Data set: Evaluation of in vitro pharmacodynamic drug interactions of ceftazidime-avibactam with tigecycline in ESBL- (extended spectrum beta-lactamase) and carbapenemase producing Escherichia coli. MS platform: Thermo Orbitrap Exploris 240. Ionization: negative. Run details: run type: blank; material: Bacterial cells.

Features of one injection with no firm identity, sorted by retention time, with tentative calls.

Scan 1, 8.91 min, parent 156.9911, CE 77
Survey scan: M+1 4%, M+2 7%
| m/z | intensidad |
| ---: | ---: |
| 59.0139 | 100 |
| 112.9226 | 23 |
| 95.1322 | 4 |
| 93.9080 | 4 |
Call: Neutral losses: H3PO4 to 59.0139.

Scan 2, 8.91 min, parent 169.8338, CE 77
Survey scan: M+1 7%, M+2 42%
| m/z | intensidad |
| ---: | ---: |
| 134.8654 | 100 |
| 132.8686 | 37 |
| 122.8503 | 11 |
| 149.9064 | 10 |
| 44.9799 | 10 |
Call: Reads as inorganic or metal-containing ion. (p = 0.65)

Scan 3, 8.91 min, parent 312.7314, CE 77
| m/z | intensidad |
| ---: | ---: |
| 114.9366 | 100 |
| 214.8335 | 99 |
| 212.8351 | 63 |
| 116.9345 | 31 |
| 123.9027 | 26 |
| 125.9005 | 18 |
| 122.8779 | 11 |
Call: Reads as inorganic or metal-containing ion. (p = 0.80)

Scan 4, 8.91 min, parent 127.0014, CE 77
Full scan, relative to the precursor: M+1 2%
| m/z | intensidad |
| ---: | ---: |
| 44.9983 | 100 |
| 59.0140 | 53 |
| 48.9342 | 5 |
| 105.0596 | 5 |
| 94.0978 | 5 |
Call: Probably not a sample metabolite as such: salt cluster ion, C3H4O4Na-. (p = 0.97)

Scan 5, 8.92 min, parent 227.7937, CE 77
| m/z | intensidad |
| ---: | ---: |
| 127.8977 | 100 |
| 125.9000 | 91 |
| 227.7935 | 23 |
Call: Reads as inorganic or metal-containing ion. This scan alone may not settle the call. (p = 0.78)

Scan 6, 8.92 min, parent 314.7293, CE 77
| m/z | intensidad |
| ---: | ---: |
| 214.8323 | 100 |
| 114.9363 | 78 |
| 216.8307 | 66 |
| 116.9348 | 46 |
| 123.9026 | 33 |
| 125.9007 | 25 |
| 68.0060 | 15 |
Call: Reads as inorganic or metal-containing ion. (p = 0.80)

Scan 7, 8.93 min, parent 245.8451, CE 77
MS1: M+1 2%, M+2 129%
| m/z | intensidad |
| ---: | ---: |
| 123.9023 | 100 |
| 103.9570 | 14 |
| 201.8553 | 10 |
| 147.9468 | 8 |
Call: Reads as inorganic or metal-containing ion. (p = 0.80)

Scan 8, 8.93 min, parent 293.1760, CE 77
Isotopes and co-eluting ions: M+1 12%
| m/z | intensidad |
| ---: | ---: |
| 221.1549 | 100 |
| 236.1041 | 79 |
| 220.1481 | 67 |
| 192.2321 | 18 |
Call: C17H25O4-; most likely C17H26O4 as [M-H]-. No structure assigned.
